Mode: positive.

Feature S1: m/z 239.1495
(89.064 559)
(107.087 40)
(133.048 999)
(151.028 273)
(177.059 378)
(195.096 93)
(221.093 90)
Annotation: Composition C10H23O6+; not identified further. This scan alone may not settle the call. Much of the strong signal is not assigned to this ion. Eluted at 2.3 min.

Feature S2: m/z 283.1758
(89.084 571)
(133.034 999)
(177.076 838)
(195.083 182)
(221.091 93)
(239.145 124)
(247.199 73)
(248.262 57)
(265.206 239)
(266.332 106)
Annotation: Ion formula probably C12H27O7+. This scan alone may not settle the call. Much of the strong signal is not assigned to this ion. Eluted at 2.3 min.

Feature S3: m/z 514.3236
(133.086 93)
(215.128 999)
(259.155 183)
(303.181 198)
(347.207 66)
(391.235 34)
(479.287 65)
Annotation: C23H48NO11+; most likely C23H44O11 as [M+NH4]+. No structure assigned. Eluted at 2.4 min.
Fragment ions: m/z 479.287 C23H43O10+ (loss of H2O + NH3); m/z 259.155 C13H23O5+; m/z 215.128 C11H19O4+; m/z 133.086 C6H13O3+
Structure candidates for C23H44O11 [M+NH4]+, most likely first: O=C(O)CCCCCCCC(=O)OCCOCCOCCOCCOCCOCCOCCO (in silico) (0.15); O=C(CCCCCCCC(=O)OCCOCCOCCOCCO)OCCOCCOCCO (in silico) (0.07); not listed (0.78)

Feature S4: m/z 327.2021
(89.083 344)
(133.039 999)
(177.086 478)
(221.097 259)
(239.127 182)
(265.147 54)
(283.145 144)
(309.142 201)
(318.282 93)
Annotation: Composition C14H31O8+; not identified further. This scan alone may not settle the call. Much of the strong signal is not assigned to this ion. Eluted at 2.4 min.

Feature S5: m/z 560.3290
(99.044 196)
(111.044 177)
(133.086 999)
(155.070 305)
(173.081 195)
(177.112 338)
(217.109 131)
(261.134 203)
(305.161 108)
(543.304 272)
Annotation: C24H50NO13+; most likely C24H46O13 as [M+NH4]+. No structure assigned. Eluted at 2.4 min.
Fragment ions: m/z 543.304 C24H47O13+ (loss of NH3); m/z 305.161 C14H25O7+; m/z 261.134 C12H21O6+; m/z 177.112 C8H17O4+; m/z 173.081 C8H13O4+; m/z 155.070 C8H11O3+; m/z 133.086 C6H13O3+; m/z 111.044 C6H7O2+; m/z 99.044 C5H7O2+

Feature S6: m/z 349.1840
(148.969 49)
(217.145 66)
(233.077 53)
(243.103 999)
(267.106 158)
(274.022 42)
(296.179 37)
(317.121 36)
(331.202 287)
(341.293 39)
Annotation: Composition C14H30NaO8+; not identified further. This ion alone may not settle the call. Eluted at 2.5 min.

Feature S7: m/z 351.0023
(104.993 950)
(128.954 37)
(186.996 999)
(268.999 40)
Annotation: Likely salt cluster ion: C8H12O8Na5+. Eluted at 2.6 min.

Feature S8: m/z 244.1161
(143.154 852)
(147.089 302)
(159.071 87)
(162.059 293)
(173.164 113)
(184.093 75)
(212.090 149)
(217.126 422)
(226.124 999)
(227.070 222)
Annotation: Neutral losses: CH4O to 212.090. No formula scored well. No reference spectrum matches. Eluted at 2.6 min.

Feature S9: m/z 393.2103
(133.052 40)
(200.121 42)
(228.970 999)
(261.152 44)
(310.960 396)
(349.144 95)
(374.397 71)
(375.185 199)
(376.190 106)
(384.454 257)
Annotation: Composition C16H34NaO9+; not identified further. This ion alone may not settle the call. Much of the strong signal is not assigned to this ion. Eluted at 2.6 min.

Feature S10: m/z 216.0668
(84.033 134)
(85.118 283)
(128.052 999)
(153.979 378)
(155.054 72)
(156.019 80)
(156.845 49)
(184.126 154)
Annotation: C7H15NNaO3S+; most likely C7H15NO3S as [M+Na]+. No structure assigned. This scan alone may not settle the call. Eluted at 2.6 min.
Fragment ions: m/z 128.052 C4H11NNaS+ (loss of C3H4O3)

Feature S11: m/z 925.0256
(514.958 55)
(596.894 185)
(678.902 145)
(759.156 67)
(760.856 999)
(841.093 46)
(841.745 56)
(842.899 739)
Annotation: Likely salt cluster ion: C22H33O22Na12+. This scan alone may not settle the call. Eluted at 2.7 min.

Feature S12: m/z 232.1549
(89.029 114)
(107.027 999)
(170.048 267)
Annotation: Ion formula probably C11H22NO4+. Much of the strong signal is not assigned to this ion. Eluted at 2.9 min.

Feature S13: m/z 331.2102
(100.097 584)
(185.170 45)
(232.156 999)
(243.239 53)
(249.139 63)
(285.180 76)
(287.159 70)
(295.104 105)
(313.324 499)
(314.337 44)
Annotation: Composition C15H32NaO6+; not identified further. This ion alone may not settle the call. Much of the strong signal is not assigned to this ion. Eluted at 2.9 min.

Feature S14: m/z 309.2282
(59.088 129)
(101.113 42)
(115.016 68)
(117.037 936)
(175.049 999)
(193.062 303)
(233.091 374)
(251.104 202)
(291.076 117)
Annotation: Composition C15H33O6+; not identified further. This scan alone may not settle the call. Much of the strong signal is not assigned to this ion. Eluted at 2.9 min.

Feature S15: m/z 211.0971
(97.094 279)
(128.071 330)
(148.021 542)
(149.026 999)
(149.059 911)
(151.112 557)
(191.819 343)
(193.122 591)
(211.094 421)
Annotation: Composition C11H15O4+; not identified further. Eluted at 3.0 min.

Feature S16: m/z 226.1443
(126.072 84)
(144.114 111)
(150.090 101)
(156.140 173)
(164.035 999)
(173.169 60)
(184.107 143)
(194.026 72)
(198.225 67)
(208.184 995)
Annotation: Ion formula probably C12H20NO3+. Much of the strong signal is not assigned to this ion. Eluted at 3.0 min.

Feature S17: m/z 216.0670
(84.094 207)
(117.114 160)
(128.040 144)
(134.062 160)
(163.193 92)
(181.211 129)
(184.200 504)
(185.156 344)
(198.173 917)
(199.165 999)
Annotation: Ion formula probably C7H15NNaO3S+. This scan alone may not settle the call. Much of the strong signal is not assigned to this ion. Eluted at 3.0 min.

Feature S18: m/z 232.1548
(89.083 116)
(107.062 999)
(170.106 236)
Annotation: Ion formula probably C11H22NO4+. Much of the strong signal is not assigned to this ion. Eluted at 3.0 min.

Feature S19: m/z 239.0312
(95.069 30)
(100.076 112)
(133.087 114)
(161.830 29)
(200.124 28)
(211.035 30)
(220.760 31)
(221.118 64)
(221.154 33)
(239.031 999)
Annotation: Neutral losses: CO to 211.035. No formula scored well. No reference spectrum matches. Eluted at 3.1 min.

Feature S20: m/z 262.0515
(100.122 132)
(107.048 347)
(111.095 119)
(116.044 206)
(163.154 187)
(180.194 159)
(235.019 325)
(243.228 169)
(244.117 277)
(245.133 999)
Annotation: Ion formula probably C11H13NNaO3S+. This ion alone may not settle the call. Much of the strong signal is not assigned to this ion. Eluted at 3.2 min.

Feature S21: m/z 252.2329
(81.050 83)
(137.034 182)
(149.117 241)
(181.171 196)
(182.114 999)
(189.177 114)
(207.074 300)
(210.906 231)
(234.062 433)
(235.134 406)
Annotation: Ion formula probably C16H30NO+. This scan alone may not settle the call. Much of the strong signal is not assigned to this ion. Eluted at 3.2 min.

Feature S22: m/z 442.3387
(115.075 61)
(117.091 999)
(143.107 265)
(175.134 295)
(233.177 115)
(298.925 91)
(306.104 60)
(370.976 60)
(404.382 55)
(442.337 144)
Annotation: Likely PPG (7), CC(O)COC(C)COC(C)COC(C)COC(C)COC(C)COC(C)CO (C21H44O8, [M+NH4]+). Likely class: Organooxygen compounds. Eluted at 3.2 min.
Fragment ions: m/z 442.337 C21H48NO8+ (precursor); m/z 233.177 C15H23NO+•; m/z 175.134 C9H19O3+; m/z 143.107 C8H15O2+; m/z 117.091 C6H13O2+; m/z 115.075 C6H11O2+
Structure candidates for C21H44O8 [M+NH4]+, most likely first: PPG (7), CC(O)COC(C)COC(C)COC(C)COC(C)COC(C)COC(C)CO (0.71); CC(O)COCC(C)OCC(C)OCC(C)OCC(C)OCC(C)OCC(C)O (0.04); not listed (0.25)

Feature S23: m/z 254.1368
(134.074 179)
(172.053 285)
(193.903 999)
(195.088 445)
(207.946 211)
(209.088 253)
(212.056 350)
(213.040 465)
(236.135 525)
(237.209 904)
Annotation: Ion formula probably C11H21NNaO4+. This ion alone may not settle the call. Much of the strong signal is not assigned to this ion. Eluted at 3.2 min.

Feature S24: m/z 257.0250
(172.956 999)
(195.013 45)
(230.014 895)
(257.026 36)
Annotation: C11H11Cl2N2O+; most likely C11H10Cl2N2O as [M+H]+. No structure assigned. Likely class: Benzene and substituted derivatives. Eluted at 3.2 min.
Fragment ions: m/z 257.026 C11H11Cl2N2O+ (precursor); m/z 230.014 C10H10Cl2NO+ (loss of HCN); m/z 172.956 C7H3Cl2O+ (loss of C4H8N2)

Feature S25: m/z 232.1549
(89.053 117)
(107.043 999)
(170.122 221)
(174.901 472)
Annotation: Ion formula probably C11H22NO4+. Much of the strong signal is not assigned to this ion. Eluted at 3.2 min.

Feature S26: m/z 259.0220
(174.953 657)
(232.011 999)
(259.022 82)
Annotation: Ion formula probably C11H11Cl2N2O+. What was isolated is the M+2 isotope of that ion. Eluted at 3.3 min.

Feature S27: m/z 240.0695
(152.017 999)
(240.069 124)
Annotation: C11H14NO3S+; most likely C11H13NO3S as [M+H]+. No structure assigned. Eluted at 3.3 min.
Fragment ions: m/z 240.069 C11H14NO3S+ (precursor); m/z 152.017 C7H6NOS+ (loss of C4H8O2)

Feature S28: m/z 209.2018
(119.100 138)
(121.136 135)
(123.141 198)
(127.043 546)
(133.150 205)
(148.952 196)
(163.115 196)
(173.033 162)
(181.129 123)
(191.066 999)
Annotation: Ion formula probably C13H25N2+. This scan alone may not settle the call. Much of the strong signal is not assigned to this ion. Eluted at 3.3 min.

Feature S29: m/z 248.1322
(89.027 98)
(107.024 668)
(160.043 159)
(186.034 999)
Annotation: Ion formula probably C11H22NO3S+. This scan alone may not settle the call. Much of the strong signal is not assigned to this ion. Eluted at 3.3 min.

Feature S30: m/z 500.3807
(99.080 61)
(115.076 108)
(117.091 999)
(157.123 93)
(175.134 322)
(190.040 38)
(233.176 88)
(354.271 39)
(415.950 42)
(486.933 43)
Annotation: Likely PPG (8), CC(O)COC(C)COC(C)COC(C)COC(C)COC(C)COC(C)COC(C)CO (C24H50O9, [M+NH4]+). Likely class: Organooxygen compounds. Eluted at 3.3 min.
Fragment ions: m/z 233.176 C12H25O4+; m/z 175.134 C9H19O3+; m/z 157.123 C9H17O2+; m/z 117.091 C6H13O2+; m/z 115.076 C6H11O2+; m/z 99.080 C6H11O+
Structure candidates for C24H50O9 [M+NH4]+, most likely first: PPG (8), CC(O)COC(C)COC(C)COC(C)COC(C)COC(C)COC(C)COC(C)CO (0.75); OCCCOCCCOCCCOCCCOCCCOCCCOCCCOCCCO (0.05); CC(O)COC(C)COC(C)COC(C)COCC(C)OCC(C)OCC(C)OCC(C)O (0.04); not listed (0.16)

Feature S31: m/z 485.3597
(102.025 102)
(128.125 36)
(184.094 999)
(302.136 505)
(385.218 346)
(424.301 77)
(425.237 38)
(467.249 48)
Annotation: Composition C26H49N2O6+; not identified further. This scan alone may not settle the call. Much of the strong signal is not assigned to this ion. Eluted at 3.4 min.

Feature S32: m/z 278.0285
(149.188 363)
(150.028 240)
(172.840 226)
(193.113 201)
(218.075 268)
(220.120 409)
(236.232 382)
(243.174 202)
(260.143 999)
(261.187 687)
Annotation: Composition C11H13NNaO2S2+; not identified further. This ion alone may not settle the call. Much of the strong signal is not assigned to this ion. Eluted at 3.4 min.

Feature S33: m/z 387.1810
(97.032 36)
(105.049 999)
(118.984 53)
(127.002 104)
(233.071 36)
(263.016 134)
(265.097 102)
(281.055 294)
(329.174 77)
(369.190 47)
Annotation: Ion formula probably C22H27O6+. This ion alone may not settle the call. Much of the strong signal is not assigned to this ion. Eluted at 3.5 min.

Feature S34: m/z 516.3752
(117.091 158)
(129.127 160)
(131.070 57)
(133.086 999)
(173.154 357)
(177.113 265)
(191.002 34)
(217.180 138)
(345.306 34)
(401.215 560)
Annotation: [M+NH4]+ of C24H50O10; best candidate, uncertain: CCCCCCOCCOCCOCCOCCOCCOCCOCCOCCOCCO. Likely class: Organooxygen compounds. Eluted at 3.5 min.
Fragment ions: m/z 217.180 C12H25O3+; m/z 177.113 C8H17O4+; m/z 173.154 C10H21O2+; m/z 133.086 C6H13O3+; m/z 131.070 C6H11O3+; m/z 129.127 C8H17O+; m/z 117.091 C6H13O2+
Structure candidates for C24H50O10 [M+NH4]+, most likely first: CCCCCCOCCOCCOCCOCCOCCOCCOCCOCCOCCO (0.60); CCC(C)CCOCCOCCOCCOCCOCCOCCOCCOCCOCCO (in silico) (0.03); not listed (0.37)

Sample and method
Sample origin: Homo sapiens
Instrument: LTQ Orbitrap Velos
Run details: material: cells; strain: HEK293T-ACE2; treatment: SARS-CoV-2 infection (USA-WA1/2020)
Project: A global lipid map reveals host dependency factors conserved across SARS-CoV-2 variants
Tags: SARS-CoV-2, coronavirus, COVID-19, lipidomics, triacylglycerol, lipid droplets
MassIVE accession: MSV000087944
